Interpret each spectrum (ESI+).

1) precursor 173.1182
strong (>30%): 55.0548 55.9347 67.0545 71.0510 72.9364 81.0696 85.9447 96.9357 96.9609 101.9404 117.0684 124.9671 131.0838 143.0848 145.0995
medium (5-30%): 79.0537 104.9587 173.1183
Low-mass fragments fit 143.0848 C11H11+, 81.0696 C6H9+, 67.0545 C5H7+, 55.0548 C4H7+.

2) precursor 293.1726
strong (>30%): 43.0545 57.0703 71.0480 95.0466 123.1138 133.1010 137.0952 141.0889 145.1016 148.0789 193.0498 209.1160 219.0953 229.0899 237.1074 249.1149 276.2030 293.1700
Low-mass fragments fit 133.1010 C10H13+, 57.0703 C4H9+, 43.0545 C3H7+.

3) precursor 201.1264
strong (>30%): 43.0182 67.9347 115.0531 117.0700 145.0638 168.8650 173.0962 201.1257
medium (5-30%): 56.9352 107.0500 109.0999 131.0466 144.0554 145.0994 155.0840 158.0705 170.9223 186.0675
C14H17O+; most likely C14H16O as [M+H]+. No structure assigned.

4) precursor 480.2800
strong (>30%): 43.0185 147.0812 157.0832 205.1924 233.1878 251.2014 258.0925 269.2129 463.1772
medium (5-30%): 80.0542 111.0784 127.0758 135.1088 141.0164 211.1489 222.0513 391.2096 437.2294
Low-mass fragments fit 127.0758 C7H11O2+, 43.0185 C2H3O+.

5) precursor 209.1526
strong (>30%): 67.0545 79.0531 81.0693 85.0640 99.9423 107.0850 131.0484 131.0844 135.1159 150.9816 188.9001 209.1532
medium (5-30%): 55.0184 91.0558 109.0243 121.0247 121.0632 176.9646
The ion is C13H21O2+.

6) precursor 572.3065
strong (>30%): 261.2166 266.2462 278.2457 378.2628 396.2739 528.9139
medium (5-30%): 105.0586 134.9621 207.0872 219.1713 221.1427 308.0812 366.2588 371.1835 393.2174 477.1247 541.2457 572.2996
Precursor loses C6H8O6 to 396.2739.

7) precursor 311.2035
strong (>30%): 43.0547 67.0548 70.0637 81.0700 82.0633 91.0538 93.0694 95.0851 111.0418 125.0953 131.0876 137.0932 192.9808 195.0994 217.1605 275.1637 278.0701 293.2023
Low-mass fragments fit 95.0851 C7H11+, 93.0694 C7H9+, 91.0538 C7H7+, 81.0700 C6H9+, 67.0548 C5H7+, 43.0547 C3H7+.

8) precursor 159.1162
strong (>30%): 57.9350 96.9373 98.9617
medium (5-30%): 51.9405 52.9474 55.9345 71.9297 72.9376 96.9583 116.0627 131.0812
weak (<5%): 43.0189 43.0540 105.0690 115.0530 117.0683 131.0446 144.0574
Tentative composition C12H15+. This spectrum alone may not be enough to confirm it. Much of the strong signal is not assigned to this ion.

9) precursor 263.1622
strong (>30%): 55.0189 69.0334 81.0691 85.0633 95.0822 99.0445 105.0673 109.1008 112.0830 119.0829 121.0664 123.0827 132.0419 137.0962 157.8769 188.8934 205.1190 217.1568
Tentative composition C16H23O3+. This spectrum alone may not be enough to confirm it. Much of the strong signal is not assigned to this ion.

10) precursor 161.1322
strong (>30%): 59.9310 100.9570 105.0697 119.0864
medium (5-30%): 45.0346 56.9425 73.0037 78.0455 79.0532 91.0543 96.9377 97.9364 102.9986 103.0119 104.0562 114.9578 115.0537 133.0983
The ion is C12H17+. This ion alone may not settle the call. Much of the strong signal is not assigned to this ion.

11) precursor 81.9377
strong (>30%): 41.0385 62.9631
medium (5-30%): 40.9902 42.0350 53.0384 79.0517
Not annotated.

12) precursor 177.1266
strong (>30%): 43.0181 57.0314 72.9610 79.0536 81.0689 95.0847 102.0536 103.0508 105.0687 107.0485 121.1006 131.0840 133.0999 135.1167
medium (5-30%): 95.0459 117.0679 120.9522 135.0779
The ion is C12H17O+.

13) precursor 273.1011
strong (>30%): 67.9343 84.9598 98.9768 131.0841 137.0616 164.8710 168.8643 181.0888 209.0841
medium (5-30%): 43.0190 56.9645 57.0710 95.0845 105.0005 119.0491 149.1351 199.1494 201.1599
Unassigned.

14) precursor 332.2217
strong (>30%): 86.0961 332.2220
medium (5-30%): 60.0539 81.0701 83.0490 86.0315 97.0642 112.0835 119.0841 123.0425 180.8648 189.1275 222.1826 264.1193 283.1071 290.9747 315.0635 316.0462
Tentative composition C20H30NO3+.
Annotated peaks: 332.2220 = C20H30NO3+ (precursor) | 189.1275 = C13H17O+ | 97.0642 = C6H9O+ | 86.0961 = C5H12N+ | 83.0490 = C5H7O+ | 81.0701 = C6H9+

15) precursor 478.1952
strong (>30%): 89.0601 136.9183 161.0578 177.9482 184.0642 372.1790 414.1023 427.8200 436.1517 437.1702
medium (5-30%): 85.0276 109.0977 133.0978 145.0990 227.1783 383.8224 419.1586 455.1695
Low-mass fragments fit 89.0601 C4H9O2+, 85.0276 C4H5O2+.

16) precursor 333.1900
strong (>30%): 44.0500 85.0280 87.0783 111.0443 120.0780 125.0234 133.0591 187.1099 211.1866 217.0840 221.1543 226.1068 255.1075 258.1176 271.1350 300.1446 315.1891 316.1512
Low-mass fragments fit 125.0234 C6H5O3+, 111.0443 C6H7O2+, 85.0280 C4H5O2+, 44.0500 C2H6N+.

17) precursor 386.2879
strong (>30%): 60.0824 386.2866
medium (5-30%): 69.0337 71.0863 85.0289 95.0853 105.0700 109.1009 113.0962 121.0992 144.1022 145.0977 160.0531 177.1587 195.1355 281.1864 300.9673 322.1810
Low-mass fragments fit 144.1022 C7H14NO2+, 113.0962 C7H13O+, 109.1009 C8H13+, 105.0700 C8H9+, 95.0853 C7H11+, 85.0289 C4H5O2+, 71.0863 C5H11+, 69.0337 C4H5O+.

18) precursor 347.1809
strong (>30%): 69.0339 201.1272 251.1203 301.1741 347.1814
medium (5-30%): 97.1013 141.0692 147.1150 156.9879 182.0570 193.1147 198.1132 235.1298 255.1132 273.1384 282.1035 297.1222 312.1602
Low-mass fragments fit 141.0692 C11H9+, 97.1013 C7H13+, 69.0339 C4H5O+. Ranked ion formulas (unconfirmed): C15H27N2O7+ (score 0.47, explains 53%).

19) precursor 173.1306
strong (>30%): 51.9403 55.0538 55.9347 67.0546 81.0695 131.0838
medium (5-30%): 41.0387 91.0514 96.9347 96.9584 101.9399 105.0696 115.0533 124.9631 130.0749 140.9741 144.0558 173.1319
Precursor loses C3H6 to 131.0838. Low-mass fragments fit 115.0533 C9H7+, 105.0696 C8H9+, 81.0695 C6H9+, 67.0546 C5H7+, 55.0538 C4H7+, 41.0387 C3H5+.

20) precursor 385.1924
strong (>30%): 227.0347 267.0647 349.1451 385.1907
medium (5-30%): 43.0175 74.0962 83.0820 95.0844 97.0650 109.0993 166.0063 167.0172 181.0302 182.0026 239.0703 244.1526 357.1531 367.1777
Low-mass fragments fit 97.0650 C6H9O+, 74.0962 C4H12N+, 43.0175 C2H3O+.

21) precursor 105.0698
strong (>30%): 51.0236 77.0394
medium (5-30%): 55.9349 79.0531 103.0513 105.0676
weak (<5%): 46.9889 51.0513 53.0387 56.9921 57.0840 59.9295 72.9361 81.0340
Tentative composition C8H9+. This spectrum alone may not be enough to confirm it.
Annotated peaks: 79.0531 = C6H7+ (C2H2 lost) | 77.0394 = C6H5+ (C2H4 lost) | 51.0236 = C4H3+ (C4H6 lost)

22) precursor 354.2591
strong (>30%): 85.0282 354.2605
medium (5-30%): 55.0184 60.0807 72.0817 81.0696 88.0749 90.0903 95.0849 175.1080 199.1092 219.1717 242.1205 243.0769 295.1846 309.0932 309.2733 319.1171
Low-mass fragments fit 95.0849 C7H11+, 88.0749 C4H10NO+, 85.0282 C4H5O2+, 81.0696 C6H9+, 60.0807 C3H10N+, 55.0184 C3H3O+.

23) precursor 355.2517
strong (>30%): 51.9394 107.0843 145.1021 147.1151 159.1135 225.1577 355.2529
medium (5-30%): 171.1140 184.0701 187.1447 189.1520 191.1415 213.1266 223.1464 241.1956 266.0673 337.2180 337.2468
No annotation.

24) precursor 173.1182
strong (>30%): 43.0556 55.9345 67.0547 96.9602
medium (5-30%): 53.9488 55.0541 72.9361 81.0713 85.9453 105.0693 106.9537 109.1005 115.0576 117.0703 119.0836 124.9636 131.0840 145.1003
Low-mass fragments fit 145.1003 C11H13+, 109.1005 C8H13+, 105.0693 C8H9+, 67.0547 C5H7+, 55.0541 C4H7+.

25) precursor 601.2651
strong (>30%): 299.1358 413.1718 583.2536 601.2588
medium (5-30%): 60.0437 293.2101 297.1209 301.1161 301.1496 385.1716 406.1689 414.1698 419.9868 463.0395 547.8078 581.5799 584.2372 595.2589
Precursor loses H2O to 583.2536. Low-mass fragments fit 60.0437 C2H6NO+. Ranked ion formulas (unconfirmed): C33H37N4O7+ (score 0.19, explains 70%).

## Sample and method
Organism: Homo sapiens
Instrument: 6545 Q-TOF LC/MS
Title: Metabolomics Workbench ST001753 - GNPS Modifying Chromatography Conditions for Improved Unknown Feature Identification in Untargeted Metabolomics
Tags: GNPS
